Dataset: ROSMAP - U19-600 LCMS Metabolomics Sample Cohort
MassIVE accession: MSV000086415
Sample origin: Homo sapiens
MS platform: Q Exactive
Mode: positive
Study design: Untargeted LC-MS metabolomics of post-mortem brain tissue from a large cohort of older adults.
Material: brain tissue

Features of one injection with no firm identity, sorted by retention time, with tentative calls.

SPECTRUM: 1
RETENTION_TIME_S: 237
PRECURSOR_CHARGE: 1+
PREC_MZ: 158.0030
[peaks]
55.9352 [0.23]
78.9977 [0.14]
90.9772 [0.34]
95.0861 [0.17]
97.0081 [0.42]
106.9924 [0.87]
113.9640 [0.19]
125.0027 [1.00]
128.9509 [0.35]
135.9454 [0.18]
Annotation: No confident match or formula.

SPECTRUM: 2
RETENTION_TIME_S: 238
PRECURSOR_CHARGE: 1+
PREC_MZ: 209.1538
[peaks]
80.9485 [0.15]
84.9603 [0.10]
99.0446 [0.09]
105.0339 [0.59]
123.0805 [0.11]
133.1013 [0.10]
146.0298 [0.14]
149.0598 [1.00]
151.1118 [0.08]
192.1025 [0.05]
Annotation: Ion formula probably C13H21O2+. Some main peaks are unassigned, so the spectrum may be mixed.

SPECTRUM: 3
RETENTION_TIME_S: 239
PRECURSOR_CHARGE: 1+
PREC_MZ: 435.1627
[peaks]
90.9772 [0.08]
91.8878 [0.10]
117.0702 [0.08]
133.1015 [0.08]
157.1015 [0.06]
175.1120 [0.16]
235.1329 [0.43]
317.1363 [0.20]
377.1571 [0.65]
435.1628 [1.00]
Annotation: Ion formula probably C20H28NaO9+.
Peak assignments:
  m/z 117.0702 C9H9+
  m/z 133.1015 C10H13+
  m/z 157.1015 C12H13+
  m/z 175.1120 C12H15O+
  m/z 235.1329 C14H19O3+
  m/z 317.1363 C16H22NaO5+ (loss of C4H6O4)
  m/z 435.1628 C20H28NaO9+ (precursor)

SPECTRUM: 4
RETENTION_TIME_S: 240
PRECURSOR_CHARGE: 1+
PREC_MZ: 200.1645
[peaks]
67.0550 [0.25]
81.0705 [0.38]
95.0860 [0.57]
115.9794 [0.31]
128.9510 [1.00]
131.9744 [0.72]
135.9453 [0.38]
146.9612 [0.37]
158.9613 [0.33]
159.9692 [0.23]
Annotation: Ion formula probably C11H22NO2+. A better scan would help confirm this. Some main peaks are unassigned, so the spectrum may be mixed.

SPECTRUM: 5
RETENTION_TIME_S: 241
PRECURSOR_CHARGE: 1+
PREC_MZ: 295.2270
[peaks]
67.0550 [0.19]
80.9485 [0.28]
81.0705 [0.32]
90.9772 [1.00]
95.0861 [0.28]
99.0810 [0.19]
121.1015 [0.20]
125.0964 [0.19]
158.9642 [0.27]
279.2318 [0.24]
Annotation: Likely formula C18H30O3 ([M+H]+, ion C18H31O3+).
Peak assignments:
  m/z 67.0550 C5H7+
  m/z 81.0705 C6H9+
  m/z 95.0861 C7H11+
  m/z 99.0810 C6H11O+ (loss of C12H20O2)
  m/z 121.1015 C9H13+ (loss of C9H18O3)
  m/z 125.0964 C8H13O+ (loss of C10H18O2)

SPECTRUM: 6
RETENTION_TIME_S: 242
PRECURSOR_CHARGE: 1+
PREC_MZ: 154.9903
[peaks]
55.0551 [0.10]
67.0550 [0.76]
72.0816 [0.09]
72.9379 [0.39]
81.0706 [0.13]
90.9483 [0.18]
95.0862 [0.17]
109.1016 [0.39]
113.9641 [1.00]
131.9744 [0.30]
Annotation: Probably not a sample metabolite as such: iron adduct ion, FeC4H7N2O+.

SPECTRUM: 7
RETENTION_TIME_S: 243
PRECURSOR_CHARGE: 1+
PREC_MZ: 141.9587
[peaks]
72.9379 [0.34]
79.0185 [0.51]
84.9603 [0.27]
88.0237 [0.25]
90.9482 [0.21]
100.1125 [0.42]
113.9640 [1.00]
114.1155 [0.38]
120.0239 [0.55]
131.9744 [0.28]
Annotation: Probably not a sample metabolite as such: iron adduct ion, FeC3H4NO2+.

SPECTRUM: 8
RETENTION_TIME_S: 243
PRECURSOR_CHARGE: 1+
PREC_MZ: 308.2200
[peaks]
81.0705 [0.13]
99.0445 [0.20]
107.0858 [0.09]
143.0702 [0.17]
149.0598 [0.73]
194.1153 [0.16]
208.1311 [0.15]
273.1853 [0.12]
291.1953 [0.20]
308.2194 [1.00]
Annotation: Ion formula probably C16H31NNaO3+. A better scan would help confirm this.

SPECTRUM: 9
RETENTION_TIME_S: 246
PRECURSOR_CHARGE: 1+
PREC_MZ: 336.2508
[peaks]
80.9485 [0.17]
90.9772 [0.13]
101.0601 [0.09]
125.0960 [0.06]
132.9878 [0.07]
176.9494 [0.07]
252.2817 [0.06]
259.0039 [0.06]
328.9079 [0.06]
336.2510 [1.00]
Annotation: The ion is C18H35NNaO3+. This ion alone may not settle the call.

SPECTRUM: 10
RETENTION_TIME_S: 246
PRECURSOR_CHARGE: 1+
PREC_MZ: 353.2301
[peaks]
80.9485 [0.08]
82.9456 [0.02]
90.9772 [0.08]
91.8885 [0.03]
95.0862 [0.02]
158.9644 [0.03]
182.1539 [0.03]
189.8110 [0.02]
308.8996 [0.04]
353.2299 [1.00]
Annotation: The ion is C18H34NaO5+. This ion alone may not settle the call.

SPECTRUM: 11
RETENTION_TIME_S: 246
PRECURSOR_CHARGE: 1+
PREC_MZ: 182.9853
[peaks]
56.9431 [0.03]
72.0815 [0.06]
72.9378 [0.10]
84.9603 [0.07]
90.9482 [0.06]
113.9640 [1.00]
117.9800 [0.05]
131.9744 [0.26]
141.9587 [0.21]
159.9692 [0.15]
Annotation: Likely inorganic or metal-containing ion.

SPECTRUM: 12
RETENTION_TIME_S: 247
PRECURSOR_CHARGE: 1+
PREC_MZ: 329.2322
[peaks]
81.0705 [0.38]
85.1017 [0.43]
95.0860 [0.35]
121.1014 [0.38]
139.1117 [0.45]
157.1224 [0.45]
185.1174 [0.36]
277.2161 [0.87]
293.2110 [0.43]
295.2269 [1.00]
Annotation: Likely formula C18H32O5 ([M+H]+, ion C18H33O5+).
Peak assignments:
  m/z 81.0705 C6H9+
  m/z 85.1017 C6H13+
  m/z 95.0860 C7H11+
  m/z 121.1014 C9H13+
  m/z 139.1117 C9H15O+ (loss of C9H18O4)
  m/z 157.1224 C9H17O2+ (loss of C9H16O3)
  m/z 185.1174 C10H17O3+ (loss of C8H16O2)

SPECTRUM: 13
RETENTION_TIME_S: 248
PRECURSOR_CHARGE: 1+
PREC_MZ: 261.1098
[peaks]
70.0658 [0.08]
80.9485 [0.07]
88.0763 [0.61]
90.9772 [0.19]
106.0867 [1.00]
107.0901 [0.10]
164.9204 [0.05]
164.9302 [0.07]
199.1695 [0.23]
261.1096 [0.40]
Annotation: The ion is C13H18NaO4+. This ion alone may not settle the call. Some main peaks are unassigned, so the spectrum may be mixed.

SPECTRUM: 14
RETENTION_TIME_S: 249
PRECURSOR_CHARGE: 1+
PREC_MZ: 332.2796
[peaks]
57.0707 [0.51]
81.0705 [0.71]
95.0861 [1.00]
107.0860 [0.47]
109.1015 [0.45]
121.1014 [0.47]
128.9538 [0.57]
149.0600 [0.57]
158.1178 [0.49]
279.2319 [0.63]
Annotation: Ion formula probably C18H38NO4+.
Peak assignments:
  m/z 57.0707 C4H9+
  m/z 81.0705 C6H9+
  m/z 95.0861 C7H11+
  m/z 107.0860 C8H11+
  m/z 109.1015 C8H13+
  m/z 121.1014 C9H13+
  m/z 158.1178 C8H16NO2+ (loss of C10H22O2)
  m/z 279.2319 C18H31O2+ (loss of 2 H2O + NH3)

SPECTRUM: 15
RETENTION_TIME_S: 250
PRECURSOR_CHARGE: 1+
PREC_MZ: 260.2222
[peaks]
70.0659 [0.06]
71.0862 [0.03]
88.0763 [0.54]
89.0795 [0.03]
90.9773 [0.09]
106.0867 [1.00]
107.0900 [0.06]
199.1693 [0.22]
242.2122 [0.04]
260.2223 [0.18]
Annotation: Likely N,N-bis(2-hydroxyethyl)decanamide, CCCCCCCCCC(=O)N(CCO)CCO (C14H29NO3, [M+H]+). Likely class: Fatty Acyls.
Peak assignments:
  m/z 70.0659 C4H8N+ (loss of C10H22O3)
  m/z 88.0763 C4H10NO+ (loss of C10H20O2)
  m/z 106.0867 C4H12NO2+ (*N(CCO)CCO)
  m/z 199.1693 C12H23O2+ (loss of C2H7NO)
  m/z 260.2223 C14H30NO3+ (precursor)
Possible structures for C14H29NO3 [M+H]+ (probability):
  0.77 N,N-bis(2-hydroxyethyl)decanamide, CCCCCCCCCC(=O)N(CCO)CCO
  0.23 something else

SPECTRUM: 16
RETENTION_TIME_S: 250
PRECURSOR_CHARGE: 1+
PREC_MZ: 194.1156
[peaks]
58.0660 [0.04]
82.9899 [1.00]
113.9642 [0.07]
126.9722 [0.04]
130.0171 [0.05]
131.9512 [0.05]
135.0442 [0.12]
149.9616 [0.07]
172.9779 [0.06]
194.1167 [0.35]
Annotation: Likely inorganic or metal-containing ion. A better scan would help confirm this.

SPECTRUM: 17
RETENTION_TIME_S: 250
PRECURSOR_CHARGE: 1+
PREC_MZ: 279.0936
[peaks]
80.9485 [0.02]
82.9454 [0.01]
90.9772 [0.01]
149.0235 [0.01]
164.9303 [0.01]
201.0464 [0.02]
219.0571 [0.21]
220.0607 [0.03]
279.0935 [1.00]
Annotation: Ion formula probably C18H16OP+.

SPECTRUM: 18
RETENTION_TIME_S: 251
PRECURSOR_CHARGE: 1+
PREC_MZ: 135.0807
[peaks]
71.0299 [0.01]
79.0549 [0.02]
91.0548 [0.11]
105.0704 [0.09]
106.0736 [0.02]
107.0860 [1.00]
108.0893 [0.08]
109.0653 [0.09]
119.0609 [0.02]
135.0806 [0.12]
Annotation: Likely formula C9H10O ([M+H]+, ion C9H11O+). Likely class: Benzene and substituted derivatives.
Peak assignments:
  m/z 91.0548 C7H7+ (loss of C2H4O)
  m/z 105.0704 C8H9+ (loss of CH2O)
  m/z 107.0860 C8H11+ (loss of CO)
  m/z 109.0653 C7H9O+ (loss of C2H2)
  m/z 135.0806 C9H11O+ (precursor)
Possible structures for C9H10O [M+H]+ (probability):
  0.15 3,4-Dimethylbenzaldehyde, Cc1ccc(C=O)cc1C
  0.07 2,4-Dimethylbenzaldehyde, Cc1ccc(C=O)c(C)c1
  0.04 3,5-Dimethylbenzaldehyde, Cc1cc(C)cc(C=O)c1
  0.74 something else

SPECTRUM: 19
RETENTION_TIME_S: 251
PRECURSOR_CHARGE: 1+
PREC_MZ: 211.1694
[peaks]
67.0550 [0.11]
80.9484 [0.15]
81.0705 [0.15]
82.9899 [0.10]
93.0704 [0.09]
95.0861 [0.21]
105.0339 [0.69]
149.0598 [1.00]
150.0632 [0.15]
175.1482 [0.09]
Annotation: Likely formula C13H22O2 ([M+H]+, ion C13H23O2+). Some main peaks are unassigned, so the spectrum may be mixed.

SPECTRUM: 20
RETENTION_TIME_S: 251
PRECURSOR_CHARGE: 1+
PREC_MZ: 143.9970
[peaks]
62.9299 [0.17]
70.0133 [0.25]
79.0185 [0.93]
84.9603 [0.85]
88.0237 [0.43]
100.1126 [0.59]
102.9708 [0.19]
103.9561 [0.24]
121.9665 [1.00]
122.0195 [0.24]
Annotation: By mass alone: 79.0185 C5H3O+.

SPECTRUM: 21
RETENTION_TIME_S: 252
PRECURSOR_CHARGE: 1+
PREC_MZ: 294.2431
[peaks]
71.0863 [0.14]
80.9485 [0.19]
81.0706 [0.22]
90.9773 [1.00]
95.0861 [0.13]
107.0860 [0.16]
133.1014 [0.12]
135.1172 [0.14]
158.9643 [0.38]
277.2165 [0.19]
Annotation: Ion formula probably C18H32NO2+. A better scan would help confirm this.
Peak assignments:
  m/z 71.0863 C5H11+
  m/z 81.0706 C6H9+
  m/z 95.0861 C7H11+ (loss of C11H21NO2)
  m/z 107.0860 C8H11+ (loss of C10H21NO2)
  m/z 133.1014 C10H13+ (loss of C8H19NO2)
  m/z 135.1172 C10H15+ (loss of C8H17NO2)
  m/z 277.2165 C18H29O2+ (loss of NH3)

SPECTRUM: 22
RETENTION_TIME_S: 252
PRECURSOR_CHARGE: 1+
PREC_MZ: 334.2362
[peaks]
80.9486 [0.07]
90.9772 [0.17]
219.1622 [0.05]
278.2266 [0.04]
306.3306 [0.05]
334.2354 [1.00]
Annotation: Ion formula probably C18H33NNaO3+. A better scan would help confirm this.

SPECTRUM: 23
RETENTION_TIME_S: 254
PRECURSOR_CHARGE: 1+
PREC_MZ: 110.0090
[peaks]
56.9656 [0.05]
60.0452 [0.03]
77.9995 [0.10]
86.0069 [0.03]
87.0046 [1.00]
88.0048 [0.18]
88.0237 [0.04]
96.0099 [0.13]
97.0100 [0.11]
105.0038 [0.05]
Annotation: Probably not a sample metabolite as such: magnesium adduct ion, MgC3H4NO2+.

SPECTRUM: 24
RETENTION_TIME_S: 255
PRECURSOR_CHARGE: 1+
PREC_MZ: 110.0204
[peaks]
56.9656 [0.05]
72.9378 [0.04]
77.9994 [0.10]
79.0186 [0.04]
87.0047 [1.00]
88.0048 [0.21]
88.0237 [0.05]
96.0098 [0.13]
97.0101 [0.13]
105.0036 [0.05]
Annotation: Probably not a sample metabolite as such: magnesium adduct ion, MgC2H4N3O+. A better scan would help confirm this.

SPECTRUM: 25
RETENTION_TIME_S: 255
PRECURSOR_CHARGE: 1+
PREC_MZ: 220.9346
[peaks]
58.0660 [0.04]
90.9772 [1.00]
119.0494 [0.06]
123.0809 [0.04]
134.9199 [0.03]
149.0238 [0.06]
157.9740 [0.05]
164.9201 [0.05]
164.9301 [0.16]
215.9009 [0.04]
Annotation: Likely inorganic or metal-containing ion. A better scan would help confirm this.

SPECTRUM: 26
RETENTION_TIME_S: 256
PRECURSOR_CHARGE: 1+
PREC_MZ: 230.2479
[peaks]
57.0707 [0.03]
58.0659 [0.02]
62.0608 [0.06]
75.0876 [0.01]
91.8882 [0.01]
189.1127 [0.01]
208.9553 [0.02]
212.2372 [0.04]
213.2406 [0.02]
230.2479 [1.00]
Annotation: Likely formula C14H31NO ([M+H]+, ion C14H32NO+).
Peak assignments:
  m/z 57.0707 C4H9+ (loss of C10H23NO)
  m/z 58.0659 C3H8N+ (loss of C11H24O)
  m/z 62.0608 C2H8NO+ (loss of C12H24)
  m/z 212.2372 C14H30N+ (loss of H2O)
  m/z 230.2479 C14H32NO+ (precursor)
Possible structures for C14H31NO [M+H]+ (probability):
  0.10 1-(undecylamino)propan-2-ol, CCCCCCCCCCCNCC(C)O
  0.90 something else

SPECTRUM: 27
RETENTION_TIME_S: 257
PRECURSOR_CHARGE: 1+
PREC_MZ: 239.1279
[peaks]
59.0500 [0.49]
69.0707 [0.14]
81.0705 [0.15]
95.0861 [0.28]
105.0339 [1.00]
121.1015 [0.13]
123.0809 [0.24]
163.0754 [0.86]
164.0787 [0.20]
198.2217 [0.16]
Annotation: Likely formula C13H18O4 ([M+H]+, ion C13H19O4+). Likely class: Benzene and substituted derivatives. A better scan would help confirm this.
Peak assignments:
  m/z 59.0500 C3H7O+ (loss of C10H12O3)
  m/z 69.0707 C5H9+ (loss of C8H10O4)
  m/z 81.0705 C6H9+ (loss of C7H10O4)
  m/z 95.0861 C7H11+ (loss of C6H8O4)
  m/z 105.0339 C7H5O+ (loss of C6H14O3)
  m/z 121.1015 C9H13+ (loss of C4H6O4)
  m/z 123.0809 C8H11O+ (loss of C5H8O3)
  m/z 163.0754 C10H11O2+ (loss of C3H8O2)

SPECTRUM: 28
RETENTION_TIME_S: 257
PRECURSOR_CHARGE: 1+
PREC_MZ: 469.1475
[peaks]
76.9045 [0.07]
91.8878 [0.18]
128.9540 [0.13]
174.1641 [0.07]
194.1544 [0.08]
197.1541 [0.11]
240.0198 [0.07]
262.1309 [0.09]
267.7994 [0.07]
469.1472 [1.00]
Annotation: The ion is C23H26NaO9+. This ion alone may not settle the call.

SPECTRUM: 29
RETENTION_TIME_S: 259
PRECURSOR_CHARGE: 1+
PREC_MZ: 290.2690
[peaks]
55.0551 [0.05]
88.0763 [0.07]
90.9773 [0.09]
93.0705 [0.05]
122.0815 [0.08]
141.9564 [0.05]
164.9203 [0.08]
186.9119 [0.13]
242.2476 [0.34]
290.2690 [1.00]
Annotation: Ion formula probably C16H36NO3+.

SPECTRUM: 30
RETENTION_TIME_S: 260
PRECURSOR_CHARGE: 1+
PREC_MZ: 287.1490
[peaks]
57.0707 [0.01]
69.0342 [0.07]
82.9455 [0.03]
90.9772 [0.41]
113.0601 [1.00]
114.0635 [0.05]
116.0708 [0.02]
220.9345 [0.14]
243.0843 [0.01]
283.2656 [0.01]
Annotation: Likely C=C(C)C(=O)OCCOCCOCCOC(=O)C(=C)C (C14H22O6, [M+H]+).
Peak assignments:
  m/z 69.0342 C4H5O+ (*C(=O)C(=C)C)
  m/z 113.0601 C6H9O2+ (*CCOC(=O)C(=C)C)
Possible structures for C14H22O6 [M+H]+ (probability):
  0.72 C=C(C)C(=O)OCCOCCOCCOC(=O)C(=C)C
  0.28 something else

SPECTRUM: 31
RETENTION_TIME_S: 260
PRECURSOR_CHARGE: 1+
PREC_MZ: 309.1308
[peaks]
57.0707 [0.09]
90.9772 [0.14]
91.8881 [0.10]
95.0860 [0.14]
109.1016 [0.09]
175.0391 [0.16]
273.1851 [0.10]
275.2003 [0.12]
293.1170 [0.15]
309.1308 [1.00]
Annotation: Ion formula probably C14H22NaO6+. This ion alone may not settle the call.

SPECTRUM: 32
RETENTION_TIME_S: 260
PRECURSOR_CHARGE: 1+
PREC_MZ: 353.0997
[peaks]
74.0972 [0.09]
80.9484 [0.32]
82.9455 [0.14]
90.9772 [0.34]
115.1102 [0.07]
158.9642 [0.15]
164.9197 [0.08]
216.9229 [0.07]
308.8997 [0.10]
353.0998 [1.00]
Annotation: Ion formula probably C18H18NaO6+. This ion alone may not settle the call.

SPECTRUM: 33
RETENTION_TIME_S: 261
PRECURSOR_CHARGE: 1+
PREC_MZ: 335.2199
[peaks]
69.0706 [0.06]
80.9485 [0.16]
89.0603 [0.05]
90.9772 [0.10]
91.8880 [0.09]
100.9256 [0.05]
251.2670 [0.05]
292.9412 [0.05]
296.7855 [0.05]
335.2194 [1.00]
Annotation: Ion formula probably C18H32NaO4+. This ion alone may not settle the call.

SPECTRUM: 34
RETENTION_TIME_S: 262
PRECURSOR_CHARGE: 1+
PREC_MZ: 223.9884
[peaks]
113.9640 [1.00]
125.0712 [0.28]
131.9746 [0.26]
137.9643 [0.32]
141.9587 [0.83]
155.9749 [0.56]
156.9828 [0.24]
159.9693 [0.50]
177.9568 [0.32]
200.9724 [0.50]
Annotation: Likely inorganic or metal-containing ion.
